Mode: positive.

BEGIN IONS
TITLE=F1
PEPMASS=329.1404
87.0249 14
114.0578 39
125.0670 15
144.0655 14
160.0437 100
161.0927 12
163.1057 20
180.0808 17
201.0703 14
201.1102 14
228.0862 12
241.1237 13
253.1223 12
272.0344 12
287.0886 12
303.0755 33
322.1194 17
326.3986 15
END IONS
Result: Unknown. Observed at 6.0 min.

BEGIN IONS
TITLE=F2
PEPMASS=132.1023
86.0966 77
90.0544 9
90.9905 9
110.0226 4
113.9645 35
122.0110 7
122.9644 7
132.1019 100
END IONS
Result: Mass differences fit C3H6 to 90.0544, CH2O2 to 86.0966. Ion C6H14NO2+, likely [M+H]+ of C6H13NO2; structure open. Class: Carboxylic acids and derivatives. This scan alone may not settle the call. Observed at 5.6 min.
Ranked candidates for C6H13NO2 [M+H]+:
  Leucine, CC(C)CC(N)C(=O)O, p=0.23
  other, p=0.77

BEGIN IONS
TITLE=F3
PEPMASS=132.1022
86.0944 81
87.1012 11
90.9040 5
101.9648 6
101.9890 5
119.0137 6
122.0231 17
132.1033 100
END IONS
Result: Ion formula C6H14NO2+; adduct and structure open. This scan alone may not settle the call. Observed at 6.3 min.

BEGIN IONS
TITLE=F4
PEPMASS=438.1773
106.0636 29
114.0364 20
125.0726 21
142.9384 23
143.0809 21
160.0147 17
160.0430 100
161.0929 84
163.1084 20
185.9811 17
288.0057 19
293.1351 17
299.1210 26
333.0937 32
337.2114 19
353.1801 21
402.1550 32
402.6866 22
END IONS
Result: Mass differences fit 2 H2O to 402.1550. Observed at 5.9 min.

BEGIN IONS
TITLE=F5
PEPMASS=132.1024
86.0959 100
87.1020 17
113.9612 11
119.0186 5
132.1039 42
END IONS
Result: Mass differences fit CH2O2 to 86.0959. Tentatively Leucine, CC(C)CC(N)C(=O)O or a related isomer (C6H13NO2, [M+H]+). Class: Carboxylic acids and derivatives. Observed at 6.3 min.
Ranked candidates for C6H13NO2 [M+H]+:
  Leucine, CC(C)CC(N)C(=O)O, p=0.61
  Isoleucine, CCC(C)C(N)C(=O)O, p=0.07
  other, p=0.32

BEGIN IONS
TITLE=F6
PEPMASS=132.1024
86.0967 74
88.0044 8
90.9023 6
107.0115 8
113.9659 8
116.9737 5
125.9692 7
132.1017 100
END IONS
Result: Mass differences fit CH2O2 to 86.0967. Tentatively Leucine, CC(C)CC(N)C(=O)O or a related isomer (C6H13NO2, [M+H]+). This scan alone may not settle the call. Observed at 5.9 min.
Ranked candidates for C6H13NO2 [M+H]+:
  Leucine, CC(C)CC(N)C(=O)O, p=0.60
  Isoleucine, CCC(C)C(N)C(=O)O, p=0.05
  other, p=0.35

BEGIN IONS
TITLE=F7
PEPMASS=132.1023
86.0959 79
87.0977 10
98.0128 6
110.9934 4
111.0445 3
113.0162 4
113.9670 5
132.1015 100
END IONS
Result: Mass differences fit CH2O2 to 86.0959. Ion C6H14NO2+, likely [M+H]+ of C6H13NO2; structure open. Class: Carboxylic acids and derivatives. This scan alone may not settle the call. Observed at 6.4 min.
Ranked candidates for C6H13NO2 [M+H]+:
  Leucine, CC(C)CC(N)C(=O)O, p=0.19
  Isoleucine, CCC(C)C(N)C(=O)O, p=0.04
  other, p=0.77

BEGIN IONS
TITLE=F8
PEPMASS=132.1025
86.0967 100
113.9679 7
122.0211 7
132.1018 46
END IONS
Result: Mass differences fit CH2O2 to 86.0967. Tentatively Leucine, CC(C)CC(N)C(=O)O or a related isomer (C6H13NO2, [M+H]+). Class: Carboxylic acids and derivatives. Observed at 6.2 min.
Ranked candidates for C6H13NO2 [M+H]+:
  Leucine, CC(C)CC(N)C(=O)O, p=0.60
  Isoleucine, CCC(C)C(N)C(=O)O, p=0.06
  other, p=0.34

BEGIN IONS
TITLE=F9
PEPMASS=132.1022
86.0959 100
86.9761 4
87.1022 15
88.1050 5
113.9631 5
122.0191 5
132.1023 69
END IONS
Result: Mass differences fit CH2O2 to 86.0959. Tentatively Leucine, CC(C)CC(N)C(=O)O or a related isomer (C6H13NO2, [M+H]+). Class: Carboxylic acids and derivatives. Observed at 5.8 min.
Ranked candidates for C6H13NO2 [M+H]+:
  Leucine, CC(C)CC(N)C(=O)O, p=0.61
  Isoleucine, CCC(C)C(N)C(=O)O, p=0.07
  other, p=0.32

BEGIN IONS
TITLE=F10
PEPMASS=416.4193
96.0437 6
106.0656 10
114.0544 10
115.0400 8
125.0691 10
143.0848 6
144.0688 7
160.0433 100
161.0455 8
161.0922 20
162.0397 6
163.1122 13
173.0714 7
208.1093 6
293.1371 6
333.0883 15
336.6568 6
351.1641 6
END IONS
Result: By mass alone: 106.0656 C7H8N+. Observed at 5.4 min.

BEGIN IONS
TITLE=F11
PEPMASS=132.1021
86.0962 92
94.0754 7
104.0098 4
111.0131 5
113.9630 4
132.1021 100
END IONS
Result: Mass differences fit CH2O2 to 86.0962. Ion C6H14NO2+, likely [M+H]+ of C6H13NO2; structure open. This scan alone may not settle the call. Observed at 5.6 min.
Ranked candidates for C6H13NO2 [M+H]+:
  Isoleucine, CCC(C)C(N)C(=O)O, p=0.30
  Leucine, CC(C)CC(N)C(=O)O, p=0.03
  other, p=0.67

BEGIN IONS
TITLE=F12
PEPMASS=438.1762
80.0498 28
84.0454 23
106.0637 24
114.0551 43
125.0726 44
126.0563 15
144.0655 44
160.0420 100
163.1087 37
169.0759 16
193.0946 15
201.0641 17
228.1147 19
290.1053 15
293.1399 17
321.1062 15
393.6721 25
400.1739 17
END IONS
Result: By mass alone: 126.0563 C6H8NO2+, 125.0726 C6H9N2O+, 114.0551 C5H8NO2+, 84.0454 C4H6NO+, 80.0498 C5H6N+. Observed at 6.0 min.

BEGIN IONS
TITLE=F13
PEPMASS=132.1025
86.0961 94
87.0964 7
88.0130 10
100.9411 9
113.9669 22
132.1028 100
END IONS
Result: Mass differences fit CH2O2 to 86.0961. Tentatively Leucine, CC(C)CC(N)C(=O)O or a related isomer (C6H13NO2, [M+H]+). This scan alone may not settle the call. Observed at 6.3 min.
Ranked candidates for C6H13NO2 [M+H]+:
  Leucine, CC(C)CC(N)C(=O)O, p=0.57
  Isoleucine, CCC(C)C(N)C(=O)O, p=0.06
  other, p=0.37

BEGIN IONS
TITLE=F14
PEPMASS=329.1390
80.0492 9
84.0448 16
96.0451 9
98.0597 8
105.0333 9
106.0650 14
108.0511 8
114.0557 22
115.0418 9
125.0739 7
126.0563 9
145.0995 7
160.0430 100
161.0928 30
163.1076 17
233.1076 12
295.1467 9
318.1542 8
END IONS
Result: By mass alone: 126.0563 C6H8NO2+, 114.0557 C5H8NO2+, 84.0448 C4H6NO+. Observed at 5.5 min.

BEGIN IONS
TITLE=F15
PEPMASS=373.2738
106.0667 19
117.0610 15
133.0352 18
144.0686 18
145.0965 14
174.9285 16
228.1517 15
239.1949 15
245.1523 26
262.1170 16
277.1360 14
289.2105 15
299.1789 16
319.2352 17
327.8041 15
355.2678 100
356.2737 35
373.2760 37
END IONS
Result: Tentative composition C24H37O3+. Some main peaks are unassigned, so the spectrum may be mixed. Observed at 5.7 min.

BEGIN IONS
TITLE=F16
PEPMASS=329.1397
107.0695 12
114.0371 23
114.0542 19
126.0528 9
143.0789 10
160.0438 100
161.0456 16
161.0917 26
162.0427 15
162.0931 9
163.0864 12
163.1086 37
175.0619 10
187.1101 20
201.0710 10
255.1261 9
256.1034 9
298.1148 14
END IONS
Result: By mass alone: 107.0695 C4H11O3+. Observed at 5.5 min.

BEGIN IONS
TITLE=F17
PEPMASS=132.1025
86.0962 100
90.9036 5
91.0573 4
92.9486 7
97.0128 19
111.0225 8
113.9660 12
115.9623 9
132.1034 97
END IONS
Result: Mass differences fit CH2O2 to 86.0962. By mass alone: 86.0962 C5H12N+. Ranked ion formulas (unconfirmed): C6H14NO2+ (33% of fragment height). Observed at 5.5 min.

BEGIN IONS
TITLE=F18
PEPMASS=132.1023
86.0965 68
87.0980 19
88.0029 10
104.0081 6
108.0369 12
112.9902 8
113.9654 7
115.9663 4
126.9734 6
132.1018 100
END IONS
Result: Mass differences fit CH2O2 to 86.0965. Tentatively Leucine, CC(C)CC(N)C(=O)O or a related isomer (C6H13NO2, [M+H]+). Class: Carboxylic acids and derivatives. This scan alone may not settle the call. Observed at 5.8 min.
Ranked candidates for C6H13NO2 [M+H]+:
  Leucine, CC(C)CC(N)C(=O)O, p=0.56
  Isoleucine, CCC(C)C(N)C(=O)O, p=0.08
  other, p=0.36

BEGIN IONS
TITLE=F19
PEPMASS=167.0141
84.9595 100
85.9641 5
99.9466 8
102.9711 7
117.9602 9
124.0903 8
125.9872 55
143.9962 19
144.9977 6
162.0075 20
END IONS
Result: Likely manganese adduct ion: MnC6H10NO+. Observed at 5.5 min.

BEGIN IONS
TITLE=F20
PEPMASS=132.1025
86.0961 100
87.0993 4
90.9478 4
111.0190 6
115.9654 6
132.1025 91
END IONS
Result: Mass differences fit CH2O2 to 86.0961. Tentatively Leucine, CC(C)CC(N)C(=O)O or a related isomer (C6H13NO2, [M+H]+). Class: Carboxylic acids and derivatives. Observed at 5.7 min.
Ranked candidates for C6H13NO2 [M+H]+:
  Leucine, CC(C)CC(N)C(=O)O, p=0.63
  Isoleucine, CCC(C)C(N)C(=O)O, p=0.06
  other, p=0.31

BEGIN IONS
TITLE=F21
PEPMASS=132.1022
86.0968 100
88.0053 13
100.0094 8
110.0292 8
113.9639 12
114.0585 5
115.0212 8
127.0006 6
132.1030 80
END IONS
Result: Mass differences fit CH2O2 to 86.0968. Tentatively Leucine, CC(C)CC(N)C(=O)O or a related isomer (C6H13NO2, [M+H]+). This scan alone may not settle the call. Observed at 5.7 min.
Ranked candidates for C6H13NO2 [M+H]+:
  Leucine, CC(C)CC(N)C(=O)O, p=0.57
  Isoleucine, CCC(C)C(N)C(=O)O, p=0.06
  other, p=0.37

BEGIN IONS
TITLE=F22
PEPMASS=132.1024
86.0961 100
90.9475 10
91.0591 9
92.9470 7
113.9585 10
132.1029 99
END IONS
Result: Mass differences fit CH2O2 to 86.0961. Ion C6H14NO2+, likely [M+H]+ of C6H13NO2; structure open. This scan alone may not settle the call. Observed at 5.6 min.
Ranked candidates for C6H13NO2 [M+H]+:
  Isoleucine, CCC(C)C(N)C(=O)O, p=0.15
  Leucine, CC(C)CC(N)C(=O)O, p=0.05
  other, p=0.80

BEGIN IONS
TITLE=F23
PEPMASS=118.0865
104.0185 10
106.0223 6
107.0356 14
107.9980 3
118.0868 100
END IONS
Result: Tentative composition C5H12NO2+. This scan alone may not settle the call. Observed at 5.5 min.

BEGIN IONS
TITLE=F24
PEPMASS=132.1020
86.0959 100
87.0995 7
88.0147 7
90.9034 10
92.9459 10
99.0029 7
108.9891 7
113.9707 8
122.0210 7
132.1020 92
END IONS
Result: Mass differences fit CH2O2 to 86.0959. Ion C6H14NO2+, likely [M+H]+ of C6H13NO2; structure open. This scan alone may not settle the call. Observed at 6.1 min.
Ranked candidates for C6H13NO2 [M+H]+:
  Leucine, CC(C)CC(N)C(=O)O, p=0.31
  other, p=0.69

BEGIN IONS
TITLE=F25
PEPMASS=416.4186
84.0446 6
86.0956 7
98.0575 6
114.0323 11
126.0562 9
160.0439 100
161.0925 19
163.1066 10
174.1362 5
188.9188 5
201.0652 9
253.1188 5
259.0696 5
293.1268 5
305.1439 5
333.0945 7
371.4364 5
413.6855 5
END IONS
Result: By mass alone: 126.0562 C6H8NO2+, 86.0956 C5H12N+, 84.0446 C4H6NO+. Observed at 5.9 min.

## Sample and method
Instrument: maXis
Run type: blank
Data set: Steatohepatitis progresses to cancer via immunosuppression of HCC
Keywords: HCC, NAFLD, NASH
